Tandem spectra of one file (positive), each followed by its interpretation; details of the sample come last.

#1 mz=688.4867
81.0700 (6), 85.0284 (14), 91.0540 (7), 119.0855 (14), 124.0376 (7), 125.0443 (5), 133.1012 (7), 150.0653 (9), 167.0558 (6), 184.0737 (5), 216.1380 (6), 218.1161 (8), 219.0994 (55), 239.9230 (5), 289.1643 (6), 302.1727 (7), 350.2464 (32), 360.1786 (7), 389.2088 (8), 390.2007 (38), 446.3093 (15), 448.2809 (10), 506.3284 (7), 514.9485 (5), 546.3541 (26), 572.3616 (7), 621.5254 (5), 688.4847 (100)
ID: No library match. No confident formula. By mass alone: 133.1012 C10H13+, 119.0855 C9H11+, 91.0540 C7H7+, 85.0284 C4H5O2+, 81.0700 C6H9+. It comes off at 9.5 min.

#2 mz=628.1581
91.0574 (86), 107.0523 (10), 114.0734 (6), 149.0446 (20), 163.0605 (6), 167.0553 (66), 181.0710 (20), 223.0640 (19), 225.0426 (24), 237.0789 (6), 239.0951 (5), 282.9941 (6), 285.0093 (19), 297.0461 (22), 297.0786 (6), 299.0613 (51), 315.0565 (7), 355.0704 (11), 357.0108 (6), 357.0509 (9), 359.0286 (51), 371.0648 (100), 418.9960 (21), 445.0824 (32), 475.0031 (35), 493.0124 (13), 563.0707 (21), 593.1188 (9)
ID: Likely siloxane background ion. Confidence 0.95. It comes off at 9.6 min.

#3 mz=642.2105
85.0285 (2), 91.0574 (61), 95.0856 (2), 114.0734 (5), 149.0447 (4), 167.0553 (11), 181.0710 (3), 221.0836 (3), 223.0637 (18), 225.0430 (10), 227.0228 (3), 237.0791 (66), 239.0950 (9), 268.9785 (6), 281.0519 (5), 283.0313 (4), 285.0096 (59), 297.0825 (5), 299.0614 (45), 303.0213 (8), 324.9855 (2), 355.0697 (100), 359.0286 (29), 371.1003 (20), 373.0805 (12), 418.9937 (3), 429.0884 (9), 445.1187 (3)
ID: Likely siloxane background ion. Confidence 0.95. It comes off at 10.0 min.

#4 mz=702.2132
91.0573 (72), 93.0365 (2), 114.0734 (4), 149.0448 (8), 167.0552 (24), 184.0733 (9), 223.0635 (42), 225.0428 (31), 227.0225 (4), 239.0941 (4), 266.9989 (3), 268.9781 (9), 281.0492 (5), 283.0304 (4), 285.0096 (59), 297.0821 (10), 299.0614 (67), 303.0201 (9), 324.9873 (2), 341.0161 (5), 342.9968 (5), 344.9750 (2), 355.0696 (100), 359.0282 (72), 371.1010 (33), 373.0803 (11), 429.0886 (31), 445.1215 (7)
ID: Likely siloxane background ion. Confidence 0.95. It comes off at 9.6 min.

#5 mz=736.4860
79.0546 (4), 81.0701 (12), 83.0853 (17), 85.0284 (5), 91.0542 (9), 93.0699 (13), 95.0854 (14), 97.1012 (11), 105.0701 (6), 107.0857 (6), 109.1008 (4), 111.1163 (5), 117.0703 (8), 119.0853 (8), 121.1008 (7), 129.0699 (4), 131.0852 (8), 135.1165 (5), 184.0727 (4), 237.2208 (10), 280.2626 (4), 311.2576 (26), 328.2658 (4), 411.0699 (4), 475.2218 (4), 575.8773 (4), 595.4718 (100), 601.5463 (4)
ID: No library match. No confident formula. By mass alone: 131.0852 C10H11+, 121.1008 C9H13+, 119.0853 C9H11+, 117.0703 C9H9+, 107.0857 C8H11+, 105.0701 C8H9+, 97.1012 C7H13+, 95.0854 C7H11+, 93.0699 C7H9+, 91.0542 C7H7+, 83.0853 C6H11+, 81.0701 C6H9+. It comes off at 9.9 min.

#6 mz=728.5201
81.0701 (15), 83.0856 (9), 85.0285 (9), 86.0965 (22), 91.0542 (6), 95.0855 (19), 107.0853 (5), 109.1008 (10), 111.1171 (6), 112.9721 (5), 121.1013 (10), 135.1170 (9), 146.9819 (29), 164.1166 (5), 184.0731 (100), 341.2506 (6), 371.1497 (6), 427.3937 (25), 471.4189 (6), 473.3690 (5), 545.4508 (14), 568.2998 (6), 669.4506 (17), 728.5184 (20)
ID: Ion formula probably C38H76NNaO8P+. Likely class: Glycerophospholipids. This scan alone may not settle the call. Confidence 0.84. It comes off at 9.9 min.
Assigned peaks: m/z 81.0701 C6H9+; m/z 83.0856 C6H11+; m/z 85.0285 C4H5O2+; m/z 86.0965 C5H12N+; m/z 91.0542 C7H7+; m/z 95.0855 C7H11+; m/z 107.0853 C8H11+; m/z 109.1008 C8H13+; m/z 111.1171 C8H15+; m/z 121.1013 C9H13+; m/z 135.1170 C10H15+; m/z 146.9819 C2H5NaO4P+; m/z 471.4189 C30H56NaO2+; m/z 728.5184 C38H76NNaO8P+ (precursor)

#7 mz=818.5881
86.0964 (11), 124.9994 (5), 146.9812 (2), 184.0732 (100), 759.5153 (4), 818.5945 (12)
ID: A weak lead: PC 36:2;O2, C44H84NO10P, [M+H]+. Confidence 0.66. It comes off at 9.6 min.
Assigned peaks: m/z 86.0964 C5H12N+; m/z 124.9994 C2H6O4P+; m/z 818.5945 C44H85NO10P+ (precursor)

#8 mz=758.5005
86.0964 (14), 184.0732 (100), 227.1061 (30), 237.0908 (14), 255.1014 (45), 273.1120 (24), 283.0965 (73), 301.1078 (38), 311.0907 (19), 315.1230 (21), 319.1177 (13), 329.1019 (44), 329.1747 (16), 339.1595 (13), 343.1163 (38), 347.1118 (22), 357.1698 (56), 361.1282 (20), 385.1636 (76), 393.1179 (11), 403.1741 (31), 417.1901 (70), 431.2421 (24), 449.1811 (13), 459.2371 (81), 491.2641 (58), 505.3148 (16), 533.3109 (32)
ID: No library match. Formula candidates: C40H73NO10P+ (100% of fragment height). By mass alone: 86.0964 C5H12N+. It comes off at 9.4 min.

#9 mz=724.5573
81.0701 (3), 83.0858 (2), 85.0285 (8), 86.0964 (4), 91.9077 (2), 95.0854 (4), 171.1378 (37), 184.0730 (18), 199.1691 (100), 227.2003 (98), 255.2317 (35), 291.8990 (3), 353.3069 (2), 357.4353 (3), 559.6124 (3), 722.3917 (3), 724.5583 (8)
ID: Tentatively CCCCCCCCCCCC(=O)OCCOCCOCCOCCOCCOCCOCCOCCOC(=O)CCCCCCCCC or a related isomer (C38H74O11, [M+NH4]+). Confidence 0.55. It comes off at 9.5 min.
Chance of each structure for C38H74O11 [M+NH4]+: CCCCCCCCCCCC(=O)OCCOCCOCCOCCOCCOCCOCCOCCOC(=O)CCCCCCCCC: 0.55; none of these: 0.45
Assigned peaks: m/z 85.0285 C4H5O2+; m/z 95.0854 C7H11+; m/z 171.1378 C10H19O2+; m/z 199.1691 C12H23O2+; m/z 227.2003 C14H27O2+; m/z 255.2317 C16H31O2+; m/z 724.5583 C38H78NO11+ (precursor)

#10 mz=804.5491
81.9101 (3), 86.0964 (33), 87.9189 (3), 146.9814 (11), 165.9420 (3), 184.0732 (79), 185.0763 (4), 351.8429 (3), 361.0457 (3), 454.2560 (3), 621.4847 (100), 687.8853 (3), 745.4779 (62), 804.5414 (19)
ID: A weak lead: PC 36:4, C44H80NO8P, [M+Na]+. Confidence 0.58. It comes off at 9.6 min.
Assigned peaks: m/z 86.0964 C5H12N+; m/z 146.9814 C2H5NaO4P+; m/z 745.4779 C41H71NaO8P+ loss of C3H9N

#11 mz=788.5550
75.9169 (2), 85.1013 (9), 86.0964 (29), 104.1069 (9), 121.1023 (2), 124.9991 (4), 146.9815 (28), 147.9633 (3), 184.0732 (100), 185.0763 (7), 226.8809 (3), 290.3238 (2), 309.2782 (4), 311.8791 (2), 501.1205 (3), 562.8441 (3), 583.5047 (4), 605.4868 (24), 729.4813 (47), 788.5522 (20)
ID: Ion formula probably C44H80NNaO7P+. Likely class: Glycerophospholipids. Confidence 0.89. It comes off at 9.8 min.
Assigned peaks: m/z 85.1013 C6H13+; m/z 86.0964 C5H12N+; m/z 104.1069 C5H14NO+; m/z 146.9815 C2H5NaO4P+; m/z 729.4813 C41H71NaO7P+ loss of C3H9N; m/z 788.5522 C44H80NNaO7P+ (precursor)

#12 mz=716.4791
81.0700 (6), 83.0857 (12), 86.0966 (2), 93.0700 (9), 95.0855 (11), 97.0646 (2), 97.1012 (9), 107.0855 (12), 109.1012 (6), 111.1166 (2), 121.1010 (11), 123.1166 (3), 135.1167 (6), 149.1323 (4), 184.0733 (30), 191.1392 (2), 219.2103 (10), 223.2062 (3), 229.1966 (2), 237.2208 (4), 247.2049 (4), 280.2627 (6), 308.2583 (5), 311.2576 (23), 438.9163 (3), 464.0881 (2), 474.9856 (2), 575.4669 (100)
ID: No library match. No confident formula. By mass alone: 135.1167 C10H15+, 121.1010 C9H13+, 109.1012 C8H13+, 107.0855 C8H11+, 97.1012 C7H13+, 95.0855 C7H11+, 93.0700 C7H9+, 83.0857 C6H11+, 81.0700 C6H9+. It comes off at 9.6 min.

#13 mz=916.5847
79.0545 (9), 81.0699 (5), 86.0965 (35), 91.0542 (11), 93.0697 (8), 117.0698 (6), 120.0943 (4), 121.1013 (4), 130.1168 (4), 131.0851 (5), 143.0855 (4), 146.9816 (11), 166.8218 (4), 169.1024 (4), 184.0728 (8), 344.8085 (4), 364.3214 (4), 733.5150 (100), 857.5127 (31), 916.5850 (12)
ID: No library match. No confident formula. Neutral losses: C3H9N to 857.5127. By mass alone: 117.0698 C9H9+, 93.0697 C7H9+, 91.0542 C7H7+, 86.0965 C5H12N+, 79.0545 C6H7+. It comes off at 9.7 min.

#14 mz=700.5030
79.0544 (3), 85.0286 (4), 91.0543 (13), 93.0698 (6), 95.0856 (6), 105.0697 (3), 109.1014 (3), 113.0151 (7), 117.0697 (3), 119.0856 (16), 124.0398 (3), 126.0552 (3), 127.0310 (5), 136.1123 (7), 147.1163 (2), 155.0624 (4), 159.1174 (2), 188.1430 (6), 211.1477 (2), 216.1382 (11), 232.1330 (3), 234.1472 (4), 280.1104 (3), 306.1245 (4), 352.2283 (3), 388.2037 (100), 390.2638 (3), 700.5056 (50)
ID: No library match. No confident formula. By mass alone: 136.1123 C9H14N+, 119.0856 C9H11+, 95.0856 C7H11+, 93.0698 C7H9+, 91.0543 C7H7+. It comes off at 10.0 min.

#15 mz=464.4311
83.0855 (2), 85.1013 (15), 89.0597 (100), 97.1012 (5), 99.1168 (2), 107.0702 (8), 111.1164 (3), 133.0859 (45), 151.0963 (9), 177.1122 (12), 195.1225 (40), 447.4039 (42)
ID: Tentatively 2-[2-[2-(2-octadecoxyethoxy)ethoxy]ethoxy]ethanol, CCCCCCCCCCCCCCCCCCOCCOCCOCCOCCO or a related isomer (C26H54O5, [M+NH4]+). Likely class: Organooxygen compounds. Confidence 0.57. It comes off at 9.4 min.
Chance of each structure for C26H54O5 [M+NH4]+: 2-[2-[2-(2-octadecoxyethoxy)ethoxy]ethoxy]ethanol, CCCCCCCCCCCCCCCCCCOCCOCCOCCOCCO: 0.57; none of these: 0.43
Assigned peaks: m/z 85.1013 C6H13+; m/z 97.1012 C7H13+; m/z 107.0702 C4H11O3+; m/z 151.0963 C6H15O4+; m/z 195.1225 C8H19O5+; m/z 447.4039 C26H55O5+ loss of NH3

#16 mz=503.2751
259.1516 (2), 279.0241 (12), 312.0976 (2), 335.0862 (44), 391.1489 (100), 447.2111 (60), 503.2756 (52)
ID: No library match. Formula candidates: C23H45NaO8P+ (96% of fragment height). If right, neutral C23H45O8P, [M+Na]+. Under C23H45NaO8P+: main product ions: 447.2111 C19H37NaO8P+, 391.1489 C15H29NaO8P+, 335.0862 C11H21NaO8P+, 279.0241 C7H13NaO8P+. Neutral losses: C4H8 to 447.2111. It comes off at 9.4 min.

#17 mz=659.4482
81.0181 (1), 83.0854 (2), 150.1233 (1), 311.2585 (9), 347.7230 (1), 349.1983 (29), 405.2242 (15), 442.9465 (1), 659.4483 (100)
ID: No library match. Formula candidates: C34H63N2O10+ (82% of fragment height); C37H64NaO8+ (82% of fragment height). By mass alone: 83.0854 C6H11+. It comes off at 9.9 min.

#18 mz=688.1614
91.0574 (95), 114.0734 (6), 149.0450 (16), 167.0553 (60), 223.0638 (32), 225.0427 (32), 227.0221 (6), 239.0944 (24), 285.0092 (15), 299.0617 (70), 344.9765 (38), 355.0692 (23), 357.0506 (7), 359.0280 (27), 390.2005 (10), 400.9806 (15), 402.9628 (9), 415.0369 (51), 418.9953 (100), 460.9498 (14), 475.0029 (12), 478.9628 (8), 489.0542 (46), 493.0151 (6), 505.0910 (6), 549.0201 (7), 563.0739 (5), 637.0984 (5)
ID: Likely siloxane background ion. Confidence 0.95. It comes off at 9.5 min.

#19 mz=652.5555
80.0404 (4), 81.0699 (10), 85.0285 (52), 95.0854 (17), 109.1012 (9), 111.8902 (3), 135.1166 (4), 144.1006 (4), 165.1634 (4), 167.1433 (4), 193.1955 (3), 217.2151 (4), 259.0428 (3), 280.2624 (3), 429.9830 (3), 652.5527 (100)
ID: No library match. No confident formula. By mass alone: 167.1433 C11H19O+, 165.1634 C12H21+, 135.1166 C10H15+, 109.1012 C8H13+, 95.0854 C7H11+, 85.0285 C4H5O2+, 81.0699 C6H9+. It comes off at 9.8 min.

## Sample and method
Sample origin: Tunicata
Acquired on: Q Exactive
Preparation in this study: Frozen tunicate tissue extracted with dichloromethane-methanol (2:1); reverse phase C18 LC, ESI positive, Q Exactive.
Strain: Didemnum sp - Yellow
Extract: dichloromethane-methanol (2:1)
Material: tunicate tissue
Method: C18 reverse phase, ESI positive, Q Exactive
Project: IIN OSU South African Tunicate samples curated
